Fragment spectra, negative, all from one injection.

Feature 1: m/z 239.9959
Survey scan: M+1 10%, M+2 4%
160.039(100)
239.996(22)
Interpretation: Ion C9H6NO5S-, likely [M-H]- of C9H7NO5S; structure open. This scan alone may not settle the call. RT 87 s. Collision energy 30.
Annotated peaks: 160.039 = C9H6NO2- (SO3 lost) | 239.996 = precursor

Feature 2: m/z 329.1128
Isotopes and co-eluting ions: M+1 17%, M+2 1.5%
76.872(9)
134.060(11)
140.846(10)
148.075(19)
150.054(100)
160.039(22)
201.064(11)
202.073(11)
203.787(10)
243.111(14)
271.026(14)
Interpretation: Ion formula probably C17H17N2O5-. This scan alone may not settle the call. RT 68 s. Collision energy 30.
Annotated peaks: 134.060 = C8H8NO- | 148.075 = C9H10NO- | 150.054 = C8H8NO2- | 160.039 = C9H6NO2- | 201.064 = C11H9N2O2- | 202.073 = C11H10N2O2-• | 243.111 = C14H15N2O2- (C3H2O3 lost)

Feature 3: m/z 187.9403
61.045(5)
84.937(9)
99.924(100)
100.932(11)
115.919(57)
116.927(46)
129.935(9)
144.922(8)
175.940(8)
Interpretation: Likely inorganic or metal-containing ion. RT 87 s. Collision energy 30.

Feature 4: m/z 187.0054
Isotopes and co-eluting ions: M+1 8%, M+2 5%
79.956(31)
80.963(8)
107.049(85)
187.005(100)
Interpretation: [M-H]- of C7H8O4S, probably p-Cresol sulfate, Cc1ccc(OS(=O)(=O)O)cc1. Class: Organic sulfuric acids and derivatives. RT 67 s. Collision energy 30.
Annotated peaks: 80.963 = HO3S- | 107.049 = C7H7O- (SO3 lost) | 187.005 = precursor
Structure candidates for C7H8O4S [M-H]-, most likely first: p-Cresol sulfate, Cc1ccc(OS(=O)(=O)O)cc1 (74%) | o-cresol sulfate, Cc1ccccc1OS(=O)(=O)O (5%) | not listed (21%)

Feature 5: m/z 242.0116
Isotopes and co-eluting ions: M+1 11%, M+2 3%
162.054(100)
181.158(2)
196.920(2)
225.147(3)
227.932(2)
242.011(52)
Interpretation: Ion C9H8NO5S-, likely [M-H]- of C9H9NO5S; structure open. RT 78 s. Collision energy 30.
Annotated peaks: 162.054 = C9H8NO2- (SO3 lost) | 242.011 = precursor

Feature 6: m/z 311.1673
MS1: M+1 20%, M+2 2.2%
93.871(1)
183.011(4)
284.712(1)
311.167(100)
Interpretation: [M-H]- of C17H28O3S; probably C11-LAS, CCCCCCC(CCCC)c1ccc(S(=O)(=O)O)cc1 or a near isomer. Class: Benzene and substituted derivatives. RT 75 s. Collision energy 30.
Annotated peaks: 183.011 = C8H7O3S- | 311.167 = precursor
Structure candidates for C17H28O3S [M-H]-, most likely first: C11-LAS, CCCCCCC(CCCC)c1ccc(S(=O)(=O)O)cc1 (35%) | 4-undecan-3-ylbenzenesulfonic acid, CCCCCCCCC(CC)c1ccc(S(=O)(=O)O)cc1 (15%) | 4-undecylbenzenesulfonic acid, CCCCCCCCCCCc1ccc(S(=O)(=O)O)cc1 (5%) | not listed (45%)

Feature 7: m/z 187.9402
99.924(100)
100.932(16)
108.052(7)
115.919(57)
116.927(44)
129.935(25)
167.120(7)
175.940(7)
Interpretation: Likely inorganic or metal-containing ion. RT 73 s. Collision energy 30.

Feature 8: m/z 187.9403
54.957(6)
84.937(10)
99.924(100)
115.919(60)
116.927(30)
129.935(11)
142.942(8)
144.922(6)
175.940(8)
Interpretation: Likely inorganic or metal-containing ion. RT 76 s. Collision energy 30.

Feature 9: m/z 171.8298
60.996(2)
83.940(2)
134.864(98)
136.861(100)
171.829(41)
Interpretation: Likely inorganic or metal-containing ion. RT 59 s. Collision energy 30.

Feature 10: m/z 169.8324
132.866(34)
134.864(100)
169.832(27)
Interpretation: Likely inorganic or metal-containing ion. This scan alone may not settle the call. RT 93 s. Collision energy 30.

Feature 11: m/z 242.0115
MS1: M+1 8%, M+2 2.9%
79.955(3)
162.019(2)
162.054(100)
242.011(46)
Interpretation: Ion C9H8NO5S-, likely [M-H]- of C9H9NO5S; structure open. RT 74 s. Collision energy 30.
Annotated peaks: 162.054 = C9H8NO2- (SO3 lost) | 242.011 = precursor

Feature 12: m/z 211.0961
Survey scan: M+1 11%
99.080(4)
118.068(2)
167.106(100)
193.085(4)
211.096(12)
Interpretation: Ion formula probably C11H15O4-. RT 73 s. Collision energy 30.
Annotated peaks: 99.080 = C6H11O- | 167.106 = C10H15O2- (CO2 lost) | 211.096 = precursor
Structure candidates for C11H16O4 [M-H]-, most likely first: Methylenolactocin, C=C1C(=O)OC(CCCCC)C1C(=O)O (16%) | 4-pentyl-3,3a,4,6a-tetrahydrofuro[2,3-c]furan-2,6-dione, CCCCCC1OC(=O)C2OC(=O)CC12 (7%) | not listed (77%)

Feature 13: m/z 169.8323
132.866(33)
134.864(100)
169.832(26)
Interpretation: Likely inorganic or metal-containing ion. This scan alone may not settle the call. RT 90 s. Collision energy 30.

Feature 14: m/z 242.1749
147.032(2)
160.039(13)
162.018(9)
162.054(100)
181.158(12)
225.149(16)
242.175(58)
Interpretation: Ion C13H24NO3-, likely [M-H]- of C13H25NO3; structure open. The spectrum may be mixed. RT 88 s. Collision energy 30.

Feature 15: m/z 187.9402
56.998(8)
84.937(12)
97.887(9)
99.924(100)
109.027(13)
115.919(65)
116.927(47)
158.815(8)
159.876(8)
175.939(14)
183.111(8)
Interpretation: Likely inorganic or metal-containing ion. RT 59 s. Collision energy 30.

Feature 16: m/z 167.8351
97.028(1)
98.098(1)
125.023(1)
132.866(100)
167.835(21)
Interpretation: Likely inorganic or metal-containing ion. RT 87 s. Collision energy 30.

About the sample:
Sample origin: Homo sapiens
Instrument: Thermo Q Exactive Plus Orbitrap
Study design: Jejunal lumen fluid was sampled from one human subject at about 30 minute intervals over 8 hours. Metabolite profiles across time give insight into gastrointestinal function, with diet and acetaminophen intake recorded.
Sample: time: time point 18; method: HILIC, negative mode; material: jejunum lumen supernatant; factor: Time point 18
Project: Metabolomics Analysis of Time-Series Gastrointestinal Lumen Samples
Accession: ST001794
